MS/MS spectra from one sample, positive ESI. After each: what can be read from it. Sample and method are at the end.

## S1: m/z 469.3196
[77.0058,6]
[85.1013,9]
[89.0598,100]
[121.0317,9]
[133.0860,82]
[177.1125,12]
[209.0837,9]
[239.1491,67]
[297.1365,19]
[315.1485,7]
Ion C23H49O7S+, likely [M+H]+ of C23H48O7S; structure open. Estimated probability 0.74. RT = 8.9 min.
Chance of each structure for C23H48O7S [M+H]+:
- OCCOCCOCCOCCOCCOCCOCCCCCCCCCCCS (0.45)
- 2-[2-(2-heptadecoxyethoxy)ethoxy]ethyl hydrogen sulfate, CCCCCCCCCCCCCCCCCOCCOCCOCCOS(=O)(=O)O (0.10)
- CCCCCCCCCCC(S)C(O)COCCOCCOCCOCCOCCO (0.04)
- something else (0.41)
Fragment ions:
- m/z 77.0058 C2H5OS+
- m/z 85.1013 C6H13+
- m/z 89.0598 C4H9O2+
- m/z 121.0317 C4H9O2S+
- m/z 133.0860 C6H13O3+
- m/z 177.1125 C8H17O4+
- m/z 209.0837 C8H17O4S+
- m/z 239.1491 C10H23O6+
- m/z 297.1365 C12H25O6S+ loss of C11H24O
- m/z 315.1485 C12H27O7S+ loss of C11H22

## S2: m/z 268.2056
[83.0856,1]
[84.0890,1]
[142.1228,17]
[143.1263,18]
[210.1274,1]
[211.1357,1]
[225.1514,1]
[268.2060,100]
Low-mass fragments fit 83.0856 C6H11+. RT = 8.9 min

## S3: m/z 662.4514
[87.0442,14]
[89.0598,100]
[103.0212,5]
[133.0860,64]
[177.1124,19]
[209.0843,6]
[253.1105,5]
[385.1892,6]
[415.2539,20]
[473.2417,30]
Low-mass fragments fit 133.0860 C6H13O3+, 89.0598 C4H9O2+, 87.0442 C4H7O2+. Often a marker: 133.0860 (polyethylene glycol unit), 89.0598 (polyethylene glycol unit); isomers are possible. RT = 9.0 min

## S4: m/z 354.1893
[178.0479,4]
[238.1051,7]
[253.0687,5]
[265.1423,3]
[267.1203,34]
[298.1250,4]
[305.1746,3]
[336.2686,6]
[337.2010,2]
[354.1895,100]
Ion C16H29NNaO6+, likely [M+Na]+ of C16H29NO6; structure open. Estimated probability 0.89. RT = 9.0 min.
Fragment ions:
- m/z 178.0479 C7H9NNaO3+ loss of C9H20O3
- m/z 238.1051 C10H17NNaO4+ loss of C6H12O2
- m/z 253.0687 C10H14NaO6+ loss of C6H15N
- m/z 265.1423 C13H22NaO4+ loss of C3H7NO2
- m/z 267.1203 C12H20NaO5+ loss of C4H9NO
- m/z 354.1895 precursor

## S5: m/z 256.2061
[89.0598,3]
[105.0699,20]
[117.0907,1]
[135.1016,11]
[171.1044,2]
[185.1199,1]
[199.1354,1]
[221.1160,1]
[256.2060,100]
Ion formula probably C18H26N+. Estimated probability 0.68. RT = 9.0 min.
Fragment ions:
- m/z 105.0699 C8H9+ loss of C10H17N
- m/z 256.2060 precursor

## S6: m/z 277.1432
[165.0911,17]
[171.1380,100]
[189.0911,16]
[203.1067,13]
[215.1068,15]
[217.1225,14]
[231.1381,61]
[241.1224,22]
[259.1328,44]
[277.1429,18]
Composition C16H21O4+; not identified further. Estimated probability 1.00. RT = 9.1 min.
Fragment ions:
- m/z 165.0911 C10H13O2+ loss of C6H8O2
- m/z 189.0911 C12H13O2+ loss of C4H8O2
- m/z 203.1067 C13H15O2+ loss of C3H6O2
- m/z 215.1068 C14H15O2+ loss of C2H6O2
- m/z 217.1225 C14H17O2+ loss of C2H4O2
- m/z 231.1381 C15H19O2+ loss of CH2O2
- m/z 241.1224 C16H17O2+ loss of 2 H2O
- m/z 259.1328 C16H19O3+ loss of H2O
- m/z 277.1429 precursor

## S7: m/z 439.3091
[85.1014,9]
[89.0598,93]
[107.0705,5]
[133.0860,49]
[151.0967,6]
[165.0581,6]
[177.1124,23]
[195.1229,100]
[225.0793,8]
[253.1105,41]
Low-mass fragments fit 151.0967 C6H15O4+, 133.0860 C6H13O3+, 107.0705 C4H11O3+, 89.0598 C4H9O2+, 85.1014 C6H13+. Often a marker: 133.0860 (polyethylene glycol unit), 89.0598 (polyethylene glycol unit); isomers are possible. Candidate ion formulas, none certain: C22H47O6S+ (100% of fragment height). RT = 9.3 min

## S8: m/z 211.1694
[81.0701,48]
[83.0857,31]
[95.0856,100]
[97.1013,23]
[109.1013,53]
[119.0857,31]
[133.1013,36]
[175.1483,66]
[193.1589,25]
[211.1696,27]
Likely the lipid FA 13:1;O (C13H24O3, [M+H-H2O]+). Estimated probability 0.72. RT = 9.3 min.
Fragment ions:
- m/z 81.0701 C6H9+ loss of C7H14O2
- m/z 83.0857 C6H11+ loss of C7H12O2
- m/z 95.0856 C7H11+ loss of C6H12O2
- m/z 97.1013 C7H13+ loss of C6H10O2
- m/z 109.1013 C8H13+ loss of C5H10O2
- m/z 133.1013 C10H13+ loss of C3H10O2
- m/z 175.1483 C13H19+ loss of 2 H2O
- m/z 193.1589 C13H21O+ loss of H2O
- m/z 211.1696 precursor

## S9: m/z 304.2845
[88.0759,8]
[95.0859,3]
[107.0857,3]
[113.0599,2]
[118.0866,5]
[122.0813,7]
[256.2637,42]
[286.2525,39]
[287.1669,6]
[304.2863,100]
Tentatively N,N-bis(2-hydroxyethyl)tridecan-1-amine oxide, CCCCCCCCCCCCC[N+]([O-])(CCO)CCO or a related isomer (C17H37NO3, [M+H]+). Estimated probability 0.50. RT = 9.4 min.
Chance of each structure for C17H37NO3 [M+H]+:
- N,N-bis(2-hydroxyethyl)tridecan-1-amine oxide, CCCCCCCCCCCCC[N+]([O-])(CCO)CCO (0.27)
- something else (0.73)
Fragment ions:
- m/z 88.0759 C4H10NO+
- m/z 95.0859 C7H11+
- m/z 107.0857 C8H11+ loss of C9H27NO3
- m/z 113.0599 C6H9O2+ loss of C11H29NO
- m/z 118.0866 C5H12NO2+ loss of C12H26O
- m/z 122.0813 C4H12NO3+ loss of C13H26
- m/z 256.2637 C16H34NO+ loss of CH4O2
- m/z 304.2863 precursor

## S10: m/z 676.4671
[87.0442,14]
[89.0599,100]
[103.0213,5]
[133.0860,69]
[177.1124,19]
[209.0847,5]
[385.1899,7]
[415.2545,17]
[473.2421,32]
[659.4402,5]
Low-mass fragments fit 133.0860 C6H13O3+, 89.0599 C4H9O2+, 87.0442 C4H7O2+. Often a marker: 133.0860 (polyethylene glycol unit), 89.0599 (polyethylene glycol unit); isomers are possible. RT = 9.5 min

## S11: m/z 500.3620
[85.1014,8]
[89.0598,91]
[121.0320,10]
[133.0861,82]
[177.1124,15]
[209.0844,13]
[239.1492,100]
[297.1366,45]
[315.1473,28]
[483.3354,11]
Neutral losses: NH3 to 483.3354. Low-mass fragments fit 133.0861 C6H13O3+, 89.0598 C4H9O2+, 85.1014 C6H13+. Often a marker: 133.0861 (polyethylene glycol unit), 89.0598 (polyethylene glycol unit); isomers are possible. RT = 9.5 min

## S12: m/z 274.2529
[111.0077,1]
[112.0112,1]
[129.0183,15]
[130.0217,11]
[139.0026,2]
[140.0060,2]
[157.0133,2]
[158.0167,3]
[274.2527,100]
Ion formula probably C19H32N+. RT = 9.6 min

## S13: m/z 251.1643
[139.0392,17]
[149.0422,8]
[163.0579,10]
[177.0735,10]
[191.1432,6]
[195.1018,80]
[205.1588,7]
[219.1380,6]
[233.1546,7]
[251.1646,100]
Composition C15H23O3+; not identified further. This scan alone may not settle the call. Estimated probability 0.98. RT = 9.7 min.
Fragment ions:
- m/z 139.0392 C7H7O3+ loss of C8H16
- m/z 191.1432 C13H19O+ loss of C2H4O2
- m/z 195.1018 C11H15O3+ loss of C4H8
- m/z 205.1588 C14H21O+ loss of CH2O2
- m/z 219.1380 C14H19O2+ loss of CH4O
- m/z 233.1546 C15H21O2+ loss of H2O
- m/z 251.1646 precursor

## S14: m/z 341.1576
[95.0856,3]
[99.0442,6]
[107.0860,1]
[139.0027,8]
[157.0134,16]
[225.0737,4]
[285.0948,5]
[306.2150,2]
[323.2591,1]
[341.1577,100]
Ion C15H26NaO7+, likely [M+Na]+ of C15H26O7; structure open. Likely class: Carboxylic acids and derivatives. Another ion of the same compound would help confirm this. Estimated probability 0.85. RT = 9.8 min.
Fragment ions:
- m/z 95.0856 C7H11+
- m/z 99.0442 C5H7O2+
- m/z 107.0860 C8H11+
- m/z 157.0134 C6H5O5+ loss of C9H21NaO2
- m/z 225.0737 C9H14NaO5+ loss of C6H12O2
- m/z 285.0948 C11H18NaO7+ loss of C4H8
- m/z 341.1577 precursor

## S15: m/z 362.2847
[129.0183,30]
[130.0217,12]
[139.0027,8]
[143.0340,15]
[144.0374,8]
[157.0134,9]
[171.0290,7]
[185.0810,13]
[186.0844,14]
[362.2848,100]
Low-mass fragments fit 157.0134 C6H5O5+, 143.0340 C6H7O4+, 129.0183 C5H5O4+. RT = 10.2 min

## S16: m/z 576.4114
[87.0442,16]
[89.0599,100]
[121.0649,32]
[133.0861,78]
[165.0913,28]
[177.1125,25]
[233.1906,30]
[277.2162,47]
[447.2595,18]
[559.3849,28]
[M+NH4]+ of C30H54O9; best candidate, uncertain: Anapoe-X-114, CC(C)(C)CC(C)(C)c1ccc(OCCOCCOCCOCCOCCOCCOCCOCCO)cc1. Estimated probability 0.52. RT = 10.4 min.
Chance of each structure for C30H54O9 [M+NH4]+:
- Anapoe-X-114, CC(C)(C)CC(C)(C)c1ccc(OCCOCCOCCOCCOCCOCCOCCOCCO)cc1 (0.52)
- CCCCCCCCc1ccc(OCCOCCOCCOCCOCCOCCOCCOCCO)cc1 (0.11)
- something else (0.37)
Fragment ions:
- m/z 87.0442 C4H7O2+
- m/z 89.0599 C4H9O2+
- m/z 121.0649 C8H9O+
- m/z 133.0861 C6H13O3+
- m/z 165.0913 C10H13O2+
- m/z 177.1125 C8H17O4+
- m/z 233.1906 C16H25O+
- m/z 277.2162 C18H29O2+
- m/z 447.2595 C22H39O9+ loss of C8H19N
- m/z 559.3849 C30H55O9+ loss of NH3

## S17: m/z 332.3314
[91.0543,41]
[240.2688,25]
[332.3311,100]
Tentatively Benzyl-dimethyl-tetradecylammonium, CCCCCCCCCCCCCC[N+](C)(C)Cc1ccccc1 or a related isomer (C23H42N, [M]+). Likely class: Benzene and substituted derivatives. Estimated probability 0.65. RT = 10.4 min.
Chance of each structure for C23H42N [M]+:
- Benzyl-dimethyl-tetradecylammonium, CCCCCCCCCCCCCC[N+](C)(C)Cc1ccccc1 (0.32)
- something else (0.68)
Fragment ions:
- m/z 91.0543 C7H7+
- m/z 240.2688 C16H34N+ loss of C7H8
- m/z 332.3311 precursor

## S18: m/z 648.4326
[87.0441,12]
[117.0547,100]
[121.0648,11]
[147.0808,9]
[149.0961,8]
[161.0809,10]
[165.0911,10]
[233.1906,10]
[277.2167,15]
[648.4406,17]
Tentatively CCCCCCCCc1ccc(OCCOCCOCCOCCOCCOCCOCCOCCOCC(=O)OC)cc1 or a related isomer (C33H58O11, [M+NH4]+). Estimated probability 0.50. RT = 10.7 min.
Chance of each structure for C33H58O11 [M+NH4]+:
- CCCCCCCCc1ccc(OCCOCCOCCOCCOCCOCCOCCOCCOCC(=O)OC)cc1 (0.18)
- CCCCCCCCc1ccc(OCCOCCOCCOCCOCCOCCOCCOCCOCCC(=O)O)cc1 (0.05)
- something else (0.77)
Fragment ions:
- m/z 87.0441 C4H7O2+
- m/z 117.0547 C5H9O3+
- m/z 121.0648 C8H9O+
- m/z 147.0808 C10H11O+
- m/z 149.0961 C10H13O+
- m/z 161.0809 C7H13O4+
- m/z 165.0911 C10H13O2+
- m/z 233.1906 C16H25O+
- m/z 277.2167 C18H29O2+

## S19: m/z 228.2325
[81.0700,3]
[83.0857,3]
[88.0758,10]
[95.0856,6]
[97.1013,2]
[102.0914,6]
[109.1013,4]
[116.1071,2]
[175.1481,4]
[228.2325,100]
Tentatively Tetradecanamide, CCCCCCCCCCCCCC(N)=O or a related isomer (C14H29NO, [M+H]+). Likely class: Fatty Acyls. Estimated probability 0.69. RT = 10.7 min.
Chance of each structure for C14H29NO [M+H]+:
- Tetradecanamide, CCCCCCCCCCCCCC(N)=O (0.69)
- something else (0.31)
Fragment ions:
- m/z 81.0700 C6H9+ loss of C8H21NO
- m/z 83.0857 C6H11+ loss of C8H19NO
- m/z 88.0758 C4H10NO+ loss of C10H20
- m/z 95.0856 C7H11+ loss of C7H19NO
- m/z 97.1013 C7H13+ loss of C7H17NO
- m/z 102.0914 C5H12NO+ loss of C9H18
- m/z 109.1013 C8H13+ loss of C6H17NO
- m/z 116.1071 C6H14NO+ loss of C8H16
- m/z 228.2325 precursor

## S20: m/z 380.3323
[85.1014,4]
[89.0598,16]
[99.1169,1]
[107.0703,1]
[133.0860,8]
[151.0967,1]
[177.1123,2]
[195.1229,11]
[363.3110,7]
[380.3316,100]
Low-mass fragments fit 151.0967 C6H15O4+, 133.0860 C6H13O3+, 107.0703 C4H11O3+, 89.0598 C4H9O2+, 85.1014 C6H13+. Often a marker: 133.0860 (polyethylene glycol unit), 89.0598 (polyethylene glycol unit); isomers are possible. RT = 10.7 min

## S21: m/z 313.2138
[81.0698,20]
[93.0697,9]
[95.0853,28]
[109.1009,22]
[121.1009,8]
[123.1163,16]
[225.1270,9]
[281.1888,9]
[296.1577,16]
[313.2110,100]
Low-mass fragments fit 123.1163 C9H15+, 121.1009 C9H13+, 109.1009 C8H13+, 95.0853 C7H11+, 93.0697 C7H9+, 81.0698 C6H9+. Candidate ion formulas, none certain: C16H29N2O4+ (71% of fragment height). RT = 10.8 min

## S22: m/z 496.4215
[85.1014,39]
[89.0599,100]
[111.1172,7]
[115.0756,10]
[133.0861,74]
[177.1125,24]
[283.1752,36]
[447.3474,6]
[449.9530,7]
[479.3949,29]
Tentatively 3,6,9,12,15,18-Hexaoxadotriacontan-1-ol, CCCCCCCCCCCCCCOCCOCCOCCOCCOCCOCCO or a related isomer (C26H54O7, [M+NH4]+). Likely class: Organooxygen compounds. Estimated probability 0.58. RT = 11.0 min.
Chance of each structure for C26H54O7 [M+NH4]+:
- 3,6,9,12,15,18-Hexaoxadotriacontan-1-ol, CCCCCCCCCCCCCCOCCOCCOCCOCCOCCOCCO (0.58)
- something else (0.42)
Fragment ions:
- m/z 85.1014 C6H13+
- m/z 111.1172 C8H15+
- m/z 115.0756 C6H11O2+
- m/z 283.1752 C12H27O7+
- m/z 479.3949 C26H55O7+ loss of NH3

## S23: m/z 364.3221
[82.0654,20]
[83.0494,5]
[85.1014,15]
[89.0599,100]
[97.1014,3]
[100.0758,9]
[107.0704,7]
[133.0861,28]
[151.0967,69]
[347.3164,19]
Composition C23H42NO2+; not identified further. This scan alone may not settle the call. Estimated probability 0.96. RT = 11.4 min.
Fragment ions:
- m/z 82.0654 C5H8N+
- m/z 83.0494 C5H7O+
- m/z 85.1014 C6H13+
- m/z 100.0758 C5H10NO+

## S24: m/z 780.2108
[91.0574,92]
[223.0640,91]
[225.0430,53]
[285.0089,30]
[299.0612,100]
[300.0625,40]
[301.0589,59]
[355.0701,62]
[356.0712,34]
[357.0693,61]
Likely siloxane background ion. Estimated probability 0.95. RT = 11.4 min

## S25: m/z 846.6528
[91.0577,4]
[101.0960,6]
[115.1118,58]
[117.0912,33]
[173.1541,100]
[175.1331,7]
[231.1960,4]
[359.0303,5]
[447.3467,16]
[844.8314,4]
Ion C43H92NO14+, likely [M+NH4]+ of C43H88O14; structure open. Likely class: Organooxygen compounds. Estimated probability 0.83. RT = 11.5 min.
Chance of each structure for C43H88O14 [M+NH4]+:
- CCCCOCC(C)OCC(C)OCC(C)OCC(C)OCC(C)OCC(C)OCC(C)OCC(C)OCC(C)OCC(C)OCC(C)OCC(C)OCC(C)O (in silico) (0.17)
- CCCCOC(C)COC(C)COC(C)COC(C)COC(C)COC(C)COC(C)COC(C)COC(C)COC(C)COC(C)COC(C)COC(C)CO (0.09)
- something else (0.74)
Fragment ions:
- m/z 101.0960 C6H13O+
- m/z 115.1118 C7H15O+
- m/z 117.0912 C6H13O2+
- m/z 173.1541 C10H21O2+
- m/z 175.1331 C9H19O3+
- m/z 231.1960 C13H27O3+
- m/z 447.3467 C28H47O4+

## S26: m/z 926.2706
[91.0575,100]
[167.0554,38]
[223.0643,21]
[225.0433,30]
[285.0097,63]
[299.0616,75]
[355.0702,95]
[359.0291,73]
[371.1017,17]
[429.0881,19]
Likely siloxane background ion. Estimated probability 0.95. RT = 11.6 min

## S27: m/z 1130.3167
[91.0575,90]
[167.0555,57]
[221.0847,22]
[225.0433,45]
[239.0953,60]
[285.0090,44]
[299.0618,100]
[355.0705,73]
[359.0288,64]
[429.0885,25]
Likely siloxane background ion. Estimated probability 0.95. RT = 12.6 min

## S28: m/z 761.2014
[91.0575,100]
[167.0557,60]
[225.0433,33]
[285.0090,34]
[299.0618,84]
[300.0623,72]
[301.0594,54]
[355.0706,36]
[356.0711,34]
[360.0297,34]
Unknown. RT = 12.7 min

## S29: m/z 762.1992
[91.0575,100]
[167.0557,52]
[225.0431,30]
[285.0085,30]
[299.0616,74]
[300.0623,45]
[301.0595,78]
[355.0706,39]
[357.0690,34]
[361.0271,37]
Unassigned. RT = 12.7 min

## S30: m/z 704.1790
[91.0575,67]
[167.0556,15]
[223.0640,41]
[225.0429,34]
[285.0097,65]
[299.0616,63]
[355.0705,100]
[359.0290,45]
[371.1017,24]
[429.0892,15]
Likely siloxane background ion. Estimated probability 0.95. RT = 12.8 min

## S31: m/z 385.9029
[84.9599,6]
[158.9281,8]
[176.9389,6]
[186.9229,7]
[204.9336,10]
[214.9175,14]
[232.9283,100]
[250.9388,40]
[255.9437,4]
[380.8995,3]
Likely inorganic or metal-containing ion. Estimated probability 0.80. RT = 13.2 min

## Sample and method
Organism listed for the study: Coral reef
Preparation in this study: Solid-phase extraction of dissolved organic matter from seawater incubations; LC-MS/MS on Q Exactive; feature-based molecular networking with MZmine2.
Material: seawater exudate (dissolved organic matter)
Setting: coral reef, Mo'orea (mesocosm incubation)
Study: IIN - Coral Reef Metabolites Moorea
